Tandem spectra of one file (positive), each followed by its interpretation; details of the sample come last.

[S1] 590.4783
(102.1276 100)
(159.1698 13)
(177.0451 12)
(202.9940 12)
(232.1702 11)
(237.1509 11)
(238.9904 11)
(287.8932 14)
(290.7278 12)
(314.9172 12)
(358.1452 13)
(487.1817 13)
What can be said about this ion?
Candidate ion formulas, none certain: C36H64NO5+, score 0.35. The spectrum may be mixed. Retention time: 20.6 min. Energy setting: 21.

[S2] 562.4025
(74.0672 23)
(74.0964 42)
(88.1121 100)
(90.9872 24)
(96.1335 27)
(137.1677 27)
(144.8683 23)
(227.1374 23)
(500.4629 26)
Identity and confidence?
Unknown. Retention time: 20.4 min. Energy setting: 21.

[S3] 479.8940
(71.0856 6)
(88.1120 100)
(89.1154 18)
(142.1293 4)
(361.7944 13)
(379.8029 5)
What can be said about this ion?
No annotation. The spectrum may be mixed. Retention time: 21.0 min. Energy setting: 21.

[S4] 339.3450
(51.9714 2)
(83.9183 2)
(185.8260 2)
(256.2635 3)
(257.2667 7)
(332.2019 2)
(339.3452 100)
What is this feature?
Composition C22H44NO+; not identified further. What was isolated is the M+1 isotope of that ion. Retention time: 20.2 min. Energy setting: 21.

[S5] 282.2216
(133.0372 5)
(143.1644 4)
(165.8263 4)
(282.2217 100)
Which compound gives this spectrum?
Ion formula probably C20H28N+. Retention time: 20.7 min. Energy setting: 21.

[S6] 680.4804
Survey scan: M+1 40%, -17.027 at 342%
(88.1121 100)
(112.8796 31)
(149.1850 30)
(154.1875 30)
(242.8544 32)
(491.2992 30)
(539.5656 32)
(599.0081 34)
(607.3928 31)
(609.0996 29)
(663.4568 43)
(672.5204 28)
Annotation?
Composition C42H67NO4P+; not identified further. Another ion of the same compound would help confirm this. Retention time: 19.7 min. Energy setting: 21.

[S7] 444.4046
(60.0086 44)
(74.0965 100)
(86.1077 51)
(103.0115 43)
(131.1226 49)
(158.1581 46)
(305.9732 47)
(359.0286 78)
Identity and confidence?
Ion formula probably C26H54NO4+. Retention time: 20.3 min. Energy setting: 21.

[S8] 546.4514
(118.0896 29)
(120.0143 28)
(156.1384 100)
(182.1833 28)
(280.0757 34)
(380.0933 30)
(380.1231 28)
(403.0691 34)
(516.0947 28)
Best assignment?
Ion formula probably C34H60NO4+. Retention time: 21.1 min. Energy setting: 21.

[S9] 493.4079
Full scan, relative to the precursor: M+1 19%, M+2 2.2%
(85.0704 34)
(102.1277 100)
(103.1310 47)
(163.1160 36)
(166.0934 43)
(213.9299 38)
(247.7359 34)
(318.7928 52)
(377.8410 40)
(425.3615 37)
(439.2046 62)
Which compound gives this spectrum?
Ion formula probably C30H54NO4+. What was isolated is the M+1 isotope of that ion. Retention time: 20.2 min. Energy setting: 21.

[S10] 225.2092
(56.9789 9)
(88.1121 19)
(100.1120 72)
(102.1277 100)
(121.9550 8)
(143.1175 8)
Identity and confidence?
Not annotated. The spectrum may be mixed. Retention time: 19.8 min. Energy setting: 21.

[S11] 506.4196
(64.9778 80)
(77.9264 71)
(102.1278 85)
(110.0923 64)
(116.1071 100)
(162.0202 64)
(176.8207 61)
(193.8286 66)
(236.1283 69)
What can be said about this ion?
Ion formula probably C31H56NO4+. A better scan would help confirm this. Much of the strong signal is not assigned to this ion. The spectrum may be mixed. Retention time: 19.5 min. Energy setting: 21.

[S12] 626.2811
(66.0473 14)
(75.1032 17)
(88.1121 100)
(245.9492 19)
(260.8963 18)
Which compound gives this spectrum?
Candidate ion formulas, none certain: C30H44NO13+, score 0.17. The spectrum may be mixed. Retention time: 20.3 min. Energy setting: 21.

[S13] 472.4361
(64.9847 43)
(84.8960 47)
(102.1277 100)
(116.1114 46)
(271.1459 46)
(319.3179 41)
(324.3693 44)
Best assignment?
Ion formula probably C28H58NO4+. Much of the strong signal is not assigned to this ion. Retention time: 19.9 min. Energy setting: 21.

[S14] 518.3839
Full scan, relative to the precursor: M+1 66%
(91.9894 26)
(118.9735 23)
(121.9346 27)
(128.1070 100) (C7H14NO+)
(136.1225 25)
(161.9964 23)
(297.3681 24)
Which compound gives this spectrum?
Ion formula probably C31H52NO5+. Retention time: 20.0 min. Energy setting: 21.

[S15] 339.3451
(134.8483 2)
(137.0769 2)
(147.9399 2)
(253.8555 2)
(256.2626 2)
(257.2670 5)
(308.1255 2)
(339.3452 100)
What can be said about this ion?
Composition C22H44NO+; not identified further. What was isolated is the M+1 isotope of that ion. Retention time: 19.4 min. Energy setting: 21.

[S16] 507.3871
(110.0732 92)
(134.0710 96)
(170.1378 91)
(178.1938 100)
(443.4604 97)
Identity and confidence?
Ion formula probably C30H52NO5+. What was isolated is the M+1 isotope of that ion. Retention time: 21.1 min. Energy setting: 21.

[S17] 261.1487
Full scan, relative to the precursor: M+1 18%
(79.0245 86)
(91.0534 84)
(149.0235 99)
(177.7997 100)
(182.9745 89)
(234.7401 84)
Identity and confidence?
Composition C16H21O3+; not identified further. Another ion of the same compound would help confirm this. Retention time: 19.6 min. Energy setting: 21.

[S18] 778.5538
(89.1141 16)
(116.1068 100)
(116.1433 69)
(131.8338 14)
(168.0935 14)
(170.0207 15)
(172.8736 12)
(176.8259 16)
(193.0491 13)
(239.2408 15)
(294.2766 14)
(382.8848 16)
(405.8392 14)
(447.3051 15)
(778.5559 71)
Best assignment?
Unassigned. Retention time: 19.4 min. Energy setting: 21.

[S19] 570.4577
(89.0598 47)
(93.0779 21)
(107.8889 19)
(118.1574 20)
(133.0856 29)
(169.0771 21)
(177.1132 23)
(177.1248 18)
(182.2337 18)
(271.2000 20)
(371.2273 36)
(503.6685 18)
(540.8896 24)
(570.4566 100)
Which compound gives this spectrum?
Ion formula probably C29H64NO9+. The call may need more than this one scan. Retention time: 20.8 min. Energy setting: 21.

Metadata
Species: Homo sapiens; human cytomegalovirus
Instrument: Thermo Orbitrap Exploris 240
Treatment: HCMV infection with vehicle (water)
Material: cultured primary fibroblast cells
Strain: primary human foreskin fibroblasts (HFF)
Method: positive mode, reversed phase C18
Time: 72 hours post infection
Run details: dna synthesis inhibtor: H20 Time
Study: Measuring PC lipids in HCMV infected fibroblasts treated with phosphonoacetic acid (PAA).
